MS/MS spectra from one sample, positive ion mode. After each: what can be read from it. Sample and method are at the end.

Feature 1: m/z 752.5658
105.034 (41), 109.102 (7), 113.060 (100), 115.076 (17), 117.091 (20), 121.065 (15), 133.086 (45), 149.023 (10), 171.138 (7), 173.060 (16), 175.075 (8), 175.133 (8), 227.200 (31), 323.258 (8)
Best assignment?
Tentative formulas, best first: C43H78NO9+ (score 0.20, explains 97%). Eluted at 28.6 min.

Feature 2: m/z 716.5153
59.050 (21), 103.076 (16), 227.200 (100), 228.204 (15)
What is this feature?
[M+NH4]+ of C35H70O13; a weak lead is CCCCCCCCCCCC(=O)OCCOCCOCCOCCOCCOCCOCCOCCOCCOCCOCCOC or something close to it. Estimated probability 0.64. Eluted at 28.6 min.
Candidates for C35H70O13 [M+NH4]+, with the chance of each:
CCCCCCCCCCCC(=O)OCCOCCOCCOCCOCCOCCOCCOCCOCCOCCOCCOC 0.64
not listed 0.36
Peak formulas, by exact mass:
227.200: C14H27O2+
103.076: C5H11O2+
59.050: C3H7O+

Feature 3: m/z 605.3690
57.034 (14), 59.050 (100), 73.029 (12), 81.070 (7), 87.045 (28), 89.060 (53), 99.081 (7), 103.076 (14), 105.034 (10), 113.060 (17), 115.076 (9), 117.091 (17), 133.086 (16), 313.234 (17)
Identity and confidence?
Ion formula probably C29H58KO10+. This ion alone may not settle the call. Estimated probability 0.62. Eluted at 28.6 min.
Peak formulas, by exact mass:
117.091: C6H13O2+
115.076: C6H11O2+
113.060: C6H9O2+
105.034: C7H5O+
103.076: C5H11O2+
99.081: C6H11O+
89.060: C4H9O2+
87.045: C4H7O2+
81.070: C6H9+
73.029: C3H5O2+
59.050: C3H7O+
57.034: C3H5O+

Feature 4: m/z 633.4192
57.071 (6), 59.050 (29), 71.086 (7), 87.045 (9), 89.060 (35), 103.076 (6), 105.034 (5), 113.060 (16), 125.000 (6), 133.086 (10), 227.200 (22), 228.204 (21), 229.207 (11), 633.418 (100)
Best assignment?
[M+Na]+ of C31H62O11; a weak lead is CCCCCCCCCCCC(=O)OCCOCCOCCOCCOCCOCCOCCOCCOCCOC or something close to it. This ion alone may not settle the call. Estimated probability 0.60. Eluted at 28.6 min.
Peak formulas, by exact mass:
633.418: C31H62NaO11+ precursor
227.200: C14H27O2+
113.060: C6H9O2+
105.034: C7H5O+
103.076: C5H11O2+
89.060: C4H9O2+
87.045: C4H7O2+
71.086: C5H11+
59.050: C3H7O+
57.071: C4H9+

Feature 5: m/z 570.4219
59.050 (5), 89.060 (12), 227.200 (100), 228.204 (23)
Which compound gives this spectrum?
[M+NH4]+ of C28H56O10; a weak lead is CCCCCCCCCCCC(=O)OCCOCCOCCOCCOCCOCCOCCOCCO or something close to it. Likely class: Fatty Acyls. Estimated probability 0.60. Eluted at 28.6 min.
Candidates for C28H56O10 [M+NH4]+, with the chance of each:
CCCCCCCCCCCC(=O)OCCOCCOCCOCCOCCOCCOCCOCCO 0.60
not listed 0.40
Peak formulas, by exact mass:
227.200: C14H27O2+
89.060: C4H9O2+
59.050: C3H7O+

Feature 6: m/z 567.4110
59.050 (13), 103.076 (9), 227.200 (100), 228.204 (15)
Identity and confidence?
[M+H]+ of C29H58O10; a weak lead is CCCCCCCCCCCC(=O)OCCOCCOCCOCCOCCOCCOCCOCCOC or something close to it. Estimated probability 0.69. Eluted at 28.6 min.
Candidates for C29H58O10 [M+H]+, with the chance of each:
CCCCCCCCCCCC(=O)OCCOCCOCCOCCOCCOCCOCCOCCOC 0.69
not listed 0.31
Peak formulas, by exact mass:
227.200: C14H27O2+
103.076: C5H11O2+
59.050: C3H7O+

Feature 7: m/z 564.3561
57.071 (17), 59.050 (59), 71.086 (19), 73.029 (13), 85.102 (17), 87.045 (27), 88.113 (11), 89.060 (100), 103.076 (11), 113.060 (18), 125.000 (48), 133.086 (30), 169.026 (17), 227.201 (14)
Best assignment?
C24H55NO11P+; most likely C24H51O11P as [M+NH4]+. No structure assigned. Estimated probability 0.83. Eluted at 28.7 min.
Candidates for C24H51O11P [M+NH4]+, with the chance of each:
CCCCCCCCCCOCCOCCOCCOCCOCCOCCOCCOP(=O)(O)O (in silico) 0.17
not listed 0.83
Peak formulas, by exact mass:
227.201: C14H27O2+
169.026: C4H10O5P+
125.000: C2H6O4P+
113.060: C6H9O2+
103.076: C5H11O2+
89.060: C4H9O2+
87.045: C4H7O2+
85.102: C6H13+
73.029: C3H5O2+
71.086: C5H11+
59.050: C3H7O+
57.071: C4H9+

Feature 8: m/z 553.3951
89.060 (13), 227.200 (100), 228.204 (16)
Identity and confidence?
Ion formula probably C28H57O10+. Estimated probability 0.80. Eluted at 28.7 min.
Peak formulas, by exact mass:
227.200: C14H27O2+
89.060: C4H9O2+

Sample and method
Organism: Theonella swinhoei
Mass spectrometer: Q Exactive
Study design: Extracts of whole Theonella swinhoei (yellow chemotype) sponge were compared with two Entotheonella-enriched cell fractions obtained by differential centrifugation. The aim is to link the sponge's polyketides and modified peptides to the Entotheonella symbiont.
Strain: yellow chemotype
Dataset: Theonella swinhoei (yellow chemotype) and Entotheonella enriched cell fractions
